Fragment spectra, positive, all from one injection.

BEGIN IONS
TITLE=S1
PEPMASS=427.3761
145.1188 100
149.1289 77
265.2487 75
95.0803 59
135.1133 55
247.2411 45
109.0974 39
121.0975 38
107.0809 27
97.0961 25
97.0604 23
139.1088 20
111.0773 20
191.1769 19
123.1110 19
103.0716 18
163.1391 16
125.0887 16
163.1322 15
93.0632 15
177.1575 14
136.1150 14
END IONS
Ion formula C26H51O4+; adduct and structure open. Much of the strong signal is not assigned to this ion. Observed at 611 s.

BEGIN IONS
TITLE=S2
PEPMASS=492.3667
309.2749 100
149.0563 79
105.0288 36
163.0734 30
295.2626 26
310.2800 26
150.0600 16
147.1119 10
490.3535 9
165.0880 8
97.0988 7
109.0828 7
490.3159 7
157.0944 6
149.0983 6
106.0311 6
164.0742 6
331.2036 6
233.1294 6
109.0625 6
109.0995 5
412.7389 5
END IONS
Ion formula C29H50NO5+; adduct and structure open. A better scan would help confirm this. Much of the strong signal is not assigned to this ion. Observed at 610 s.

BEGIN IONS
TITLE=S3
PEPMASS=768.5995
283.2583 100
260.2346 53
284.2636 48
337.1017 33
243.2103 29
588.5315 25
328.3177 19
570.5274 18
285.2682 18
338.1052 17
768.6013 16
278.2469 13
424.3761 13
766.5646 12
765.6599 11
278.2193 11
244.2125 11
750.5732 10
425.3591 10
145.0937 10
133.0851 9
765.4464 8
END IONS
Ion formula probably C44H82NO9+. A better scan would help confirm this. Observed at 603 s.

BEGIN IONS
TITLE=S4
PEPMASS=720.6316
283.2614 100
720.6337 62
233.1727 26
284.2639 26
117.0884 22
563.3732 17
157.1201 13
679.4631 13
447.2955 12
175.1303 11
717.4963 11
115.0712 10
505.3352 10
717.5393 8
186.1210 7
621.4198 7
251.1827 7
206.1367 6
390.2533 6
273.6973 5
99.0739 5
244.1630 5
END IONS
Ion formula probably C41H86NO8+. A better scan would help confirm this. Observed at 611 s.

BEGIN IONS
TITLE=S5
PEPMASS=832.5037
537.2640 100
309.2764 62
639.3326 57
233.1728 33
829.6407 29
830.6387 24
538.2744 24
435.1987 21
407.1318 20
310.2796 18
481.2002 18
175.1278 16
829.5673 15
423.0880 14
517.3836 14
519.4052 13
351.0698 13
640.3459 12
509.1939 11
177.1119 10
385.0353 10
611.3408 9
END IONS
Ion formula probably C42H74NO15+. Observed at 607 s.

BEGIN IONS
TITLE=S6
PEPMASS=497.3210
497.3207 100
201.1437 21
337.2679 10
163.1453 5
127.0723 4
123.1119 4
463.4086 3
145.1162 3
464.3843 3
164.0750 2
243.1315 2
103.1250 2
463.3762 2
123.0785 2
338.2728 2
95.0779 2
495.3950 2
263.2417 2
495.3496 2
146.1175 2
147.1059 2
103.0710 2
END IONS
Ion formula probably C29H46NaO5+. This ion alone may not settle the call. Observed at 608 s.

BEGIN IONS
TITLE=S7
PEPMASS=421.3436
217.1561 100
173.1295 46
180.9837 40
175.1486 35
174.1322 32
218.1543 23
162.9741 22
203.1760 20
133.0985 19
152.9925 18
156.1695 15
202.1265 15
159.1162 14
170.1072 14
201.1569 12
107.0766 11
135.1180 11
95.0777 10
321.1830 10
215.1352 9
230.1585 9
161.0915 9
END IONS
Ion formula probably C30H45O+. A better scan would help confirm this. Much of the strong signal is not assigned to this ion. Observed at 608 s.

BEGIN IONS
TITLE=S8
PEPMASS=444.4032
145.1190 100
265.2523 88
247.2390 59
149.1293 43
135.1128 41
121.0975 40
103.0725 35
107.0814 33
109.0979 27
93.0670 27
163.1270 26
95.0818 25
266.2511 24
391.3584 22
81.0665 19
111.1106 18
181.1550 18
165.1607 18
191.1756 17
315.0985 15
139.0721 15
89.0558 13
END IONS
Fragments with one fitting formula: 107.0814 C3H11N2O2+. Observed at 611 s.

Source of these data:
Organism or sample type: Homo sapiens
Mass spectrometer: maXis
Study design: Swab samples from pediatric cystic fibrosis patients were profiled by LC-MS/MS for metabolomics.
Method: maXis LC-MS/MS
Clinical group: pediatric cystic fibrosis
Dataset: Pediatric CF samples
